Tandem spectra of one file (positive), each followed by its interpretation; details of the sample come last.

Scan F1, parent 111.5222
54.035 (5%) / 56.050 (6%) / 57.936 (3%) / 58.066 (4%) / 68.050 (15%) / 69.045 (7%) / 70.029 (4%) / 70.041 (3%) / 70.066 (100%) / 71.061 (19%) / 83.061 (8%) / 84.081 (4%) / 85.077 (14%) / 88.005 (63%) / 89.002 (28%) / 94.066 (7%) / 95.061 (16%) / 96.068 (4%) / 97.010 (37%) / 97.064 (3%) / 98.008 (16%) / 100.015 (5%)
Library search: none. No formula scored well. Eluted at 9.7 min.

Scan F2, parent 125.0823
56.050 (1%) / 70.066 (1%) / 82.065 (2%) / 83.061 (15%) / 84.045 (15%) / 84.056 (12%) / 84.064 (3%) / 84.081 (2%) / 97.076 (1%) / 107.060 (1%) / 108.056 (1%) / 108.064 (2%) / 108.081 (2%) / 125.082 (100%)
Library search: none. No formula scored well. Low-mass fragments fit 108.081 C7H10N+, 108.056 C5H6N3+, 97.076 C5H9N2+, 84.081 C5H10N+, 84.045 C4H6NO+, 83.061 C4H7N2+, 82.065 C5H8N+, 70.066 C4H8N+, 56.050 C3H6N+. Possible markers: 84.045 (glutamate or glutamine fragment). Eluted at 9.7 min.

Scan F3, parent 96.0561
54.035 (56%) "C3H4N+" / 55.030 (35%) "C2H3N2+" / 55.038 (10%) / 55.042 (15%) / 68.050 (14%) / 69.045 (17%) "C3H5N2+" / 69.054 (3%) / 69.058 (2%) / 79.055 (2%) / 80.050 (2%) / 81.045 (61%) / 81.058 (12%) / 96.056 (100%) "precursor"
Ion formula probably C4H6N3+. Estimated probability 0.70. Eluted at 9.7 min.
Possible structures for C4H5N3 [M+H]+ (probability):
2-aminopyrimidine, Nc1ncccn1: 14%
not listed: 86%

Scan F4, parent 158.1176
56.050 (24%) "C3H6N+" / 57.071 (17%) "C4H9+" / 58.066 (13%) "C3H8N+" / 59.061 (22%) / 69.071 (19%) "C5H9+" / 70.066 (15%) "C4H8N+" / 72.081 (4%) "C4H10N+" / 73.040 (3%) / 73.077 (3%) / 78.986 (3%) / 86.097 (78%) "C5H12N+" / 87.056 (100%) / 99.056 (4%) / 99.092 (4%) / 100.076 (17%) "C5H10NO+" / 102.055 (20%) "C4H8NO2+" / 102.092 (41%) "C5H12NO+" / 112.112 (79%) "C7H14N+" / 114.066 (4%) / 115.918 (3%) / 116.045 (3%) / 158.117 (24%) "precursor"
Ion C8H16NO2+, likely [M+H]+ of C8H15NO2; structure open. Estimated probability 0.84. Eluted at 9.7 min.
Possible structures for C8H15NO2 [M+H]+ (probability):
2-(ethenylamino)-4-methylpentanoic acid, C=CNC(CC(C)C)C(=O)O: 12%
2-methyl-4-(2-methylpropyl)-1,3-oxazolidin-5-one, CC(C)CC1NC(C)OC1=O: 4%
not listed: 84%

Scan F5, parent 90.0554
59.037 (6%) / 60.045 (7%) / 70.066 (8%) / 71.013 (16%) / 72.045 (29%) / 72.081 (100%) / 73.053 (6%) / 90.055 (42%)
The ion is C3H8NO2+. Eluted at 9.7 min.

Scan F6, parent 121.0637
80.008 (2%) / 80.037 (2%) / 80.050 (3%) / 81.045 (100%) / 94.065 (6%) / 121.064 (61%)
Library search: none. No formula scored well. Low-mass fragments fit 81.045 C4H5N2+. Eluted at 9.7 min.

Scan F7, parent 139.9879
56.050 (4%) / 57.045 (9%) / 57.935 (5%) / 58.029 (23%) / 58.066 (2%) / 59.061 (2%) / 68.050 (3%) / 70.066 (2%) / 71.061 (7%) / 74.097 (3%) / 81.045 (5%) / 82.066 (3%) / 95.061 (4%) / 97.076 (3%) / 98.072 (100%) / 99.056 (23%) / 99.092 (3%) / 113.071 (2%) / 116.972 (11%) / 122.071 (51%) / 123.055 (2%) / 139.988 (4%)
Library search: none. No formula scored well. Eluted at 9.7 min.

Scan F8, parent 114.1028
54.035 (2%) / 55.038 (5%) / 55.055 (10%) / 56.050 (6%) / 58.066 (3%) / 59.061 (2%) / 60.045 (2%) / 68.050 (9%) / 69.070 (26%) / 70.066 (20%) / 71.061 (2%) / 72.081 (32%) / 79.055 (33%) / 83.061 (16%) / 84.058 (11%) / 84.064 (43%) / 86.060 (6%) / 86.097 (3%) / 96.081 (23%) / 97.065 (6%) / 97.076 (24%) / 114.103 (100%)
Ion formula probably C5H12N3+. Eluted at 9.7 min.

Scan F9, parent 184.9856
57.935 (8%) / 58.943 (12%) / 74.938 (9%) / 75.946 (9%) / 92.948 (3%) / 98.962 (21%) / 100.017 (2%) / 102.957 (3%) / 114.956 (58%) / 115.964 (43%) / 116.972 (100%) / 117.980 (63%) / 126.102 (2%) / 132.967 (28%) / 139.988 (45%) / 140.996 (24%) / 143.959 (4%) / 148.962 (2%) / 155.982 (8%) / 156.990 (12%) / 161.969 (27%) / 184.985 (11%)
Reads as inorganic or metal-containing ion. Estimated probability 0.80. Eluted at 9.8 min.

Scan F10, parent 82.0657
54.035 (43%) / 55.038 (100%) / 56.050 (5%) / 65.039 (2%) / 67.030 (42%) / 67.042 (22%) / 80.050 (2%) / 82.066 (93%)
Ion C5H8N+, likely [M+H]+ of C5H7N; structure open. Eluted at 9.8 min.

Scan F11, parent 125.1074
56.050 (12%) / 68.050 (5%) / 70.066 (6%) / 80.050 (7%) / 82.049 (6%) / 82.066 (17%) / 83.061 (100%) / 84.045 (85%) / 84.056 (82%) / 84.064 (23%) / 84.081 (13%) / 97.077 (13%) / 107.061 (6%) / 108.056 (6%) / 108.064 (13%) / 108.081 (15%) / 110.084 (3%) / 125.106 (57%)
The ion is C7H13N2+. Eluted at 9.8 min.

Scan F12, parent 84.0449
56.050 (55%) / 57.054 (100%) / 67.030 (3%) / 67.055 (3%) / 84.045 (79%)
Ion formula probably C4H6NO+. The call may need more than this one scan. Eluted at 9.8 min.

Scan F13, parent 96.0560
54.035 (59%) "C3H4N+" / 55.030 (35%) "C2H3N2+" / 55.038 (10%) / 55.042 (18%) / 56.050 (3%) "C3H6N+" / 68.050 (22%) / 69.045 (24%) "C3H5N2+" / 79.055 (3%) / 80.050 (3%) / 81.045 (76%) / 81.058 (12%) / 96.056 (100%) "precursor"
Ion formula probably C4H6N3+. Estimated probability 0.70. Eluted at 9.9 min.
Possible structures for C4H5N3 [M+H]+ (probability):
2-aminopyrimidine, Nc1ncccn1: 14%
not listed: 86%

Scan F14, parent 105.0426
55.019 (28%) / 64.019 (100%) "C4H2N+" / 70.002 (5%) / 70.884 (16%) / 73.016 (5%) / 105.045 (93%) "precursor"
Ion formula probably C6H5N2+. Estimated probability 0.81. Eluted at 9.9 min.

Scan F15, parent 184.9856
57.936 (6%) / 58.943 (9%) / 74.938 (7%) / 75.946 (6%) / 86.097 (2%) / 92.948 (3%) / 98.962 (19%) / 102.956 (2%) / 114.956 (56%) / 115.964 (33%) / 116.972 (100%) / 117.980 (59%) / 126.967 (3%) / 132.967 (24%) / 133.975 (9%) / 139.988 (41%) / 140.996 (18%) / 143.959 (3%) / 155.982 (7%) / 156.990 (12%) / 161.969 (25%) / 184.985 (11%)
Reads as inorganic or metal-containing ion. Estimated probability 0.80. Eluted at 9.9 min.

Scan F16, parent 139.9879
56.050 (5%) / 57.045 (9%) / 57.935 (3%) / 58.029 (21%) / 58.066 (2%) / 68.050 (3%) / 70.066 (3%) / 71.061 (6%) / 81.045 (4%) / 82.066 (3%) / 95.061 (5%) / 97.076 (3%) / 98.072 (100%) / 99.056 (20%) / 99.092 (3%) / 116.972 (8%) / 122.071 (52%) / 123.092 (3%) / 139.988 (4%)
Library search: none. No formula scored well. Eluted at 9.9 min.

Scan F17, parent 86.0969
53.003 (1%) / 55.018 (8%) / 56.050 (2%) / 57.058 (5%) / 58.066 (61%) "C3H8N+" / 59.069 (4%) / 68.050 (7%) / 69.034 (4%) / 69.045 (1%) / 69.054 (9%) / 69.058 (10%) / 69.070 (23%) "C5H9+" / 70.066 (3%) "C4H8N+" / 71.061 (9%) / 71.074 (7%) / 86.097 (100%) "precursor"
Ion C5H12N+, likely [M+H]+ of C5H11N; structure open. Likely class: Organonitrogen compounds. Estimated probability 0.78. Eluted at 10.0 min.

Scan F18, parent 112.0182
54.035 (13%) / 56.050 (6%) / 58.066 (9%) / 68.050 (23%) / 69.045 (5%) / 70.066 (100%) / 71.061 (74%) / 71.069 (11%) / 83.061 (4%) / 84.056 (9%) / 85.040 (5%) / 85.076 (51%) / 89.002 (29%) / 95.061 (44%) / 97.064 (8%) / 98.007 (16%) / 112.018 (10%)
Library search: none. No formula scored well. Eluted at 10.0 min.

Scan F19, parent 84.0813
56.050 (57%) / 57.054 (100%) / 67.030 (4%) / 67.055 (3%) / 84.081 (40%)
Ion C5H10N+, likely [M+H]+ of C5H9N; structure open. Eluted at 10.0 min.

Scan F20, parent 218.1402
56.050 (13%) "C3H6N+" / 68.050 (12%) "C4H6N+" / 81.045 (15%) "C4H5N2+" / 83.061 (12%) "C4H7N2+" / 89.916 (9%) / 95.061 (14%) "C5H7N2+" / 97.077 (9%) "C5H9N2+" / 108.961 (8%) / 109.076 (13%) "C6H9N2+" / 121.076 (9%) "C7H9N2+" / 134.070 (11%) / 136.087 (44%) "C7H10N3+" / 150.064 (11%) / 175.097 (12%) / 176.117 (10%) / 177.113 (21%) / 180.077 (45%) / 218.139 (100%) "precursor"
The ion is C11H16N5+. This scan alone may not settle the call. Estimated probability 0.91. Eluted at 10.0 min.

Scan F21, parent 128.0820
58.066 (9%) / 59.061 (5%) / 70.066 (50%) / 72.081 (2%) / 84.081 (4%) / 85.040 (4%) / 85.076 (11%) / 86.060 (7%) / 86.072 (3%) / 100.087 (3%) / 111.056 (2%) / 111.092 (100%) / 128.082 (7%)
Ion formula probably C5H10N3O+. Much of the strong signal is not assigned to this ion. Eluted at 10.0 min.

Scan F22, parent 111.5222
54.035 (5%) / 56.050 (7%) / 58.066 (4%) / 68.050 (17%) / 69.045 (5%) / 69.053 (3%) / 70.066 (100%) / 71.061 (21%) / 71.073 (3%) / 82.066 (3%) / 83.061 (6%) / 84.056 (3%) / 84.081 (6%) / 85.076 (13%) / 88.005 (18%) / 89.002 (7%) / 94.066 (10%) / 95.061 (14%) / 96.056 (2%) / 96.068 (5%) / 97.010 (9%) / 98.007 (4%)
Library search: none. No formula scored well. Eluted at 10.0 min.

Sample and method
MS platform: Q Exactive Plus
Sample metadata: extract: methanol/dichloromethane/ethyl acetate/acetonitrile 1:1:1:1; material: backyard soil; method: C18 reverse phase, positive mode, Q Exactive Plus; setting: city: Ladera Ranch; state: CA
Dataset: Universtiy of Oklahoma USA soils 2019
Keywords: soil, citizen science
